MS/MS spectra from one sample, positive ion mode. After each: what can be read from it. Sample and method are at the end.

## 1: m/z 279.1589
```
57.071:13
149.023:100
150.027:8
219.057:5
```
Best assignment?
Ion C16H23O4+, likely [M+H]+ of C16H22O4; structure open. Class: Benzene and substituted derivatives. Retention 7.5 min.
Chance of each structure for C16H22O4 [M+H]+: 30% Dibutyl phthalate, CCCCOC(=O)c1ccccc1C(=O)OCCCC; 8% Diisobutyl phthalate, CC(C)COC(=O)c1ccccc1C(=O)OCC(C)C; 62% other
Fragment ions: 149.023 = C8H5O3+; 57.071 = C4H9+

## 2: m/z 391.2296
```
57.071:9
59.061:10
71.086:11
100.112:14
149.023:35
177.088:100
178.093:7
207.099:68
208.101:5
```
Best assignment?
[M+H]+ of C15H30N6O6, probably Hexa(methoxymethyl)melamine, COCN(COC)c1nc(N(COC)COC)nc(N(COC)COC)n1. Class: Organonitrogen compounds. Retention 8.1 min.
Chance of each structure for C15H30N6O6 [M+H]+: 75% Hexa(methoxymethyl)melamine, COCN(COC)c1nc(N(COC)COC)nc(N(COC)COC)n1; 25% other
Fragment ions: 207.099 = C8H11N6O+; 177.088 = C7H9N6+; 149.023 = C8H5O3+; 100.112 = C6H14N+; 71.086 = C5H11+; 59.061 = C2H7N2+; 57.071 = C4H9+

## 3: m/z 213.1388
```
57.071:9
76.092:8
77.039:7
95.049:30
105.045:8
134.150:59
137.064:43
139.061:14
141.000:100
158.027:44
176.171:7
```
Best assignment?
By mass alone: 105.045 C6H5N2+. Retention 7.1 min.

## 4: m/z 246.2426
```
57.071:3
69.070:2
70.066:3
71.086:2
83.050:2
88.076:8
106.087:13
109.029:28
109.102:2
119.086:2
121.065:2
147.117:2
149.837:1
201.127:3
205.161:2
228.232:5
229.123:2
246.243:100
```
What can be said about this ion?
Composition C14H32NO2+; not identified further. Class: Fatty Acyls. Retention 7.5 min.
Fragment ions: 246.243 = C14H32NO2+ precursor; 228.232 = C14H30NO+; 109.102 = C8H13+; 83.050 = C5H7O+; 71.086 = C5H11+; 69.070 = C5H9+; 57.071 = C4H9+

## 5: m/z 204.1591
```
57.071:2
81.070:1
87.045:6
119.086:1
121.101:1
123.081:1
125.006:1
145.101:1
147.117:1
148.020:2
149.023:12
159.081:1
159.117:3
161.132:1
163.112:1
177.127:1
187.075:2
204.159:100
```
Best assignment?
Not annotated. Retention 7.8 min.

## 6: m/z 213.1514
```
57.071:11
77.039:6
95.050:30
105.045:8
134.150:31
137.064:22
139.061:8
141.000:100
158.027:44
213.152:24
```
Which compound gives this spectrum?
Unassigned. Retention 7.0 min.

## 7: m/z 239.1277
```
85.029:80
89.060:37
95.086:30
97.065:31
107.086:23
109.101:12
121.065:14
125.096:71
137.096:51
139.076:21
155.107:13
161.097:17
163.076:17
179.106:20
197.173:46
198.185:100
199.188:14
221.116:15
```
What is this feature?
Ion C13H19O4+, likely [M+H]+ of C13H18O4; structure open. Retention 7.1 min.
Fragment ions: 179.106 = C11H15O2+; 163.076 = C10H11O2+; 161.097 = C11H13O+; 155.107 = C9H15O2+; 139.076 = C8H11O2+; 137.096 = C9H13O+; 125.096 = C8H13O+; 121.065 = C8H9O+; 109.101 = C8H13+; 107.086 = C8H11+; 97.065 = C6H9O+; 95.086 = C7H11+; 89.060 = C4H9O2+; 85.029 = C4H5O2+

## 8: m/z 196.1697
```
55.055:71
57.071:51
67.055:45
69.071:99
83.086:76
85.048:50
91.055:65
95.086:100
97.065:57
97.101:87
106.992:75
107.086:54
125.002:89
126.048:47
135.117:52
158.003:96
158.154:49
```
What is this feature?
Ion formula probably C12H22NO+. Retention 7.2 min.
Fragment ions: 158.154 = C9H20NO+; 135.117 = C10H15+; 107.086 = C8H11+; 97.101 = C7H13+; 97.065 = C6H9O+; 95.086 = C7H11+; 91.055 = C7H7+; 83.086 = C6H11+; 69.071 = C5H9+; 67.055 = C5H7+; 57.071 = C4H9+; 55.055 = C4H7+

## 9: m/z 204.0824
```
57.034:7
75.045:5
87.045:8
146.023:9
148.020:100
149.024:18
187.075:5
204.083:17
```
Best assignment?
Composition C7H13ClN5+; not identified further. The selected precursor is its M+2 isotope peak. Retention 7.6 min.

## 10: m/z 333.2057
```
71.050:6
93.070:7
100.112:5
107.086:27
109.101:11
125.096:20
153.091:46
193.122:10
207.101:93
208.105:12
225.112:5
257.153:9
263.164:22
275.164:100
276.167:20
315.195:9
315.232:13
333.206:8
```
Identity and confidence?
Tentatively Cannabichromanon, CCCCCc1cc(O)c2c(c1)OC(C)(C)C(CCC(C)=O)C2=O or a related isomer (C20H28O4, [M+H]+). Class: Benzopyrans. Retention 7.2 min.
Chance of each structure for C20H28O4 [M+H]+: 47% Cannabichromanon, CCCCCc1cc(O)c2c(c1)OC(C)(C)C(CCC(C)=O)C2=O; 53% other
Fragment ions: 333.206 = C20H29O4+ precursor; 315.195 = C20H27O3+; 275.164 = C17H23O3+; 263.164 = C16H23O3+; 257.153 = C17H21O2+; 225.112 = C12H17O4+; 207.101 = C12H15O3+; 193.122 = C12H17O2+; 153.091 = C9H13O2+; 125.096 = C8H13O+; 109.101 = C8H13+; 107.086 = C8H11+; 93.070 = C7H9+; 71.050 = C4H7O+

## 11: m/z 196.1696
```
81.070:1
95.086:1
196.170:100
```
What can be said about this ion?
Composition C12H22NO+; not identified further. Retention 7.8 min.
Fragment ions: 196.170 = C12H22NO+ precursor; 95.086 = C7H11+; 81.070 = C6H9+

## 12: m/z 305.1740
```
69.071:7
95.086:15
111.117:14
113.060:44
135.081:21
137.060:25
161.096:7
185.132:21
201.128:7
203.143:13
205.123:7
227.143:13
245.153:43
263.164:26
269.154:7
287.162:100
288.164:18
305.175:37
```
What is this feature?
Ion formula probably C18H25O4+. This scan alone may not settle the call. Retention 7.7 min.
Fragment ions: 305.175 = C18H25O4+ precursor; 269.154 = C18H21O2+; 263.164 = C16H23O3+; 245.153 = C16H21O2+; 227.143 = C16H19O+; 205.123 = C13H17O2+; 203.143 = C14H19O+; 201.128 = C14H17O+; 185.132 = C14H17+; 161.096 = C11H13O+; 137.060 = C8H9O2+; 135.081 = C9H11O+; 113.060 = C6H9O2+; 111.117 = C8H15+; 95.086 = C7H11+; 69.071 = C5H9+

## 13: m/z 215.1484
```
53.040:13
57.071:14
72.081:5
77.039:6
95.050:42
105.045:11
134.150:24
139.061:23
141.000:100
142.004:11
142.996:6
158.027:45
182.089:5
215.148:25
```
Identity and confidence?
No annotation. Retention 7.1 min.

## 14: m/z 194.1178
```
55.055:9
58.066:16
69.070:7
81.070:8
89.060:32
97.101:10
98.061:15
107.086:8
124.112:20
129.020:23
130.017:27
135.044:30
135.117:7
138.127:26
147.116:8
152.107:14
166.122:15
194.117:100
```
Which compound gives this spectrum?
Ion formula probably C11H16NO2+. Retention 7.1 min.
Fragment ions: 194.117 = C11H16NO2+ precursor; 166.122 = C10H16NO+; 152.107 = C9H14NO+; 138.127 = C9H16N+; 135.117 = C10H15+; 135.044 = C8H7O2+; 124.112 = C8H14N+; 107.086 = C8H11+; 98.061 = C5H8NO+; 97.101 = C7H13+; 81.070 = C6H9+; 69.070 = C5H9+; 58.066 = C3H8N+; 55.055 = C4H7+

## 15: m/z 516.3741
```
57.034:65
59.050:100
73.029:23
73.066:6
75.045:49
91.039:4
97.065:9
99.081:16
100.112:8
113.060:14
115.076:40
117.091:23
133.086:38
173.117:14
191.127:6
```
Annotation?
Ion C24H54NO10+, likely [M+NH4]+ of C24H50O10; structure open. Retention 7.3 min.
Fragment ions: 191.127 = C9H19O4+; 173.117 = C9H17O3+; 133.086 = C6H13O3+; 117.091 = C6H13O2+; 115.076 = C6H11O2+; 113.060 = C6H9O2+; 99.081 = C6H11O+; 97.065 = C6H9O+; 91.039 = C3H7O3+; 75.045 = C3H7O2+; 73.066 = C4H9O+; 73.029 = C3H5O2+; 59.050 = C3H7O+; 57.034 = C3H5O+

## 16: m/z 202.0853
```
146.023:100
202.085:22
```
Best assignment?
[M+H]+ of C7H12ClN5; best candidate, uncertain: Desethylterbuthylazine, CC(C)(C)Nc1nc(N)nc(Cl)n1. Class: Triazines. Retention 7.6 min.
Chance of each structure for C7H12ClN5 [M+H]+: 57% Desethylterbuthylazine, CC(C)(C)Nc1nc(N)nc(Cl)n1; 43% other

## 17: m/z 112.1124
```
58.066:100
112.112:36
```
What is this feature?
Ion formula probably C7H14N+. The call may need more than this one scan. Retention 7.5 min.
Chance of each structure for C7H14N [M]+: 22% 1,1-dimethyl-3,6-dihydro-2H-pyridin-1-ium, C[N+]1(C)CC=CCC1; 78% other
Fragment ions: 112.112 = C7H14N+ precursor; 58.066 = C3H8N+

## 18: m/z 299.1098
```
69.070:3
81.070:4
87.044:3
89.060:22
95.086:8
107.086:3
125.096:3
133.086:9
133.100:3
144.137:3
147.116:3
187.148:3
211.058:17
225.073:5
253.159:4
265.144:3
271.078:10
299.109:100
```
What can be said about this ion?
Tentatively Triethyl citrate, CCOC(=O)CC(O)(CC(=O)OCC)C(=O)OCC or a related isomer (C12H20O7, [M+Na]+). Retention 7.9 min.
Chance of each structure for C12H20O7 [M+Na]+: 25% Triethyl citrate, CCOC(=O)CC(O)(CC(=O)OCC)C(=O)OCC; 75% other
Fragment ions: 299.109 = C12H20NaO7+ precursor; 271.078 = C10H16NaO7+; 225.073 = C9H14NaO5+; 211.058 = C8H12NaO5+; 147.116 = C11H15+; 133.100 = C10H13+; 133.086 = C6H13O3+; 125.096 = C8H13O+; 107.086 = C8H11+; 95.086 = C7H11+; 89.060 = C4H9O2+; 87.044 = C4H7O2+; 81.070 = C6H9+; 69.070 = C5H9+

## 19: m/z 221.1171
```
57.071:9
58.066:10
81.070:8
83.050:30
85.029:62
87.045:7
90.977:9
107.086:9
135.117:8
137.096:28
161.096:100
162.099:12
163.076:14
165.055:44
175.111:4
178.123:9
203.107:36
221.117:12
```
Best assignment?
Ion C13H17O3+, likely [M+H]+ of C13H16O3; structure open. Retention 7.5 min.
Fragment ions: 221.117 = C13H17O3+ precursor; 203.107 = C13H15O2+; 175.111 = C12H15O+; 165.055 = C9H9O3+; 163.076 = C10H11O2+; 161.096 = C11H13O+; 137.096 = C9H13O+; 135.117 = C10H15+; 107.086 = C8H11+; 87.045 = C4H7O2+; 85.029 = C4H5O2+; 83.050 = C5H7O+; 81.070 = C6H9+; 57.071 = C4H9+

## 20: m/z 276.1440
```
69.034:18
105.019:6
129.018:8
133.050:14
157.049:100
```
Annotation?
Ion C12H22NO6+, likely [M+NH4]+ of C12H18O6; structure open. Retention 8.0 min.
Fragment ions: 157.049 = C7H9O4+; 133.050 = C5H9O4+; 129.018 = C5H5O4+; 105.019 = C3H5O4+; 69.034 = C4H5O+

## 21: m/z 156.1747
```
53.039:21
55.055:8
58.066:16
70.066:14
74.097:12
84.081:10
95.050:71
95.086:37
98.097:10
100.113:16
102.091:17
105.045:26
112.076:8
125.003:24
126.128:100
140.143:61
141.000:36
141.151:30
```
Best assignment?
Ion formula probably C10H22N+. Retention 8.0 min.
Fragment ions: 55.055 = C4H7+; 53.039 = C4H5+

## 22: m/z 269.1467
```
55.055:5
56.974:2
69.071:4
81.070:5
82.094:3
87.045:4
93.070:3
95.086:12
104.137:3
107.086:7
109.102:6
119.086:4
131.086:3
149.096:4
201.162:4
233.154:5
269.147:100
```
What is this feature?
By mass alone: 109.102 C8H13+, 95.086 C7H11+, 87.045 C4H7O2+, 81.070 C6H9+. Retention 7.8 min.

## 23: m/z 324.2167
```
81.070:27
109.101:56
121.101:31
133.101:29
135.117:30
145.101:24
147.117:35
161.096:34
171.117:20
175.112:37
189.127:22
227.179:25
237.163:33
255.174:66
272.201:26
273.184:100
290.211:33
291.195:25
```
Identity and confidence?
Composition C18H30NO4+; not identified further. Retention 7.7 min.
Fragment ions: 227.179 = C17H23+; 189.127 = C13H17O+; 175.112 = C12H15O+; 171.117 = C13H15+; 161.096 = C11H13O+; 147.117 = C11H15+; 145.101 = C11H13+; 135.117 = C10H15+; 133.101 = C10H13+; 121.101 = C9H13+; 109.101 = C8H13+; 81.070 = C6H9+

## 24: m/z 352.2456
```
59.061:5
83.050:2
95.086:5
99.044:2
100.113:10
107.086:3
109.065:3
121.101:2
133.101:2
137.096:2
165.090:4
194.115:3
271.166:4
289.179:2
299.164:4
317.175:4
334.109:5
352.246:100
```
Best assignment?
By mass alone: 137.096 C9H13O+, 133.101 C10H13+, 121.101 C9H13+, 109.065 C7H9O+, 107.086 C8H11+, 100.113 C6H14N+, 99.044 C5H7O2+, 95.086 C7H11+, 83.050 C5H7O+. Retention 7.2 min.

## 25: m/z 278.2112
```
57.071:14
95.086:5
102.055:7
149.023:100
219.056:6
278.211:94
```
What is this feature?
Ion formula probably C17H28NO2+. The call may need more than this one scan. Retention 7.8 min.

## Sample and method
Study organism: Water
Study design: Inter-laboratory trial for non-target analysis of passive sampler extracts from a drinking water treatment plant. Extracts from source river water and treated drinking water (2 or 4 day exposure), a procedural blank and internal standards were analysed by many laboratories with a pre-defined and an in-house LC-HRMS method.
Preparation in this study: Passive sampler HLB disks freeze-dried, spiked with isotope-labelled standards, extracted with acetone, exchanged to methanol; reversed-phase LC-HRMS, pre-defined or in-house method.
Method: in-house method, reversed-phase LC-HRMS
Material: river water passive sampler extract
MassIVE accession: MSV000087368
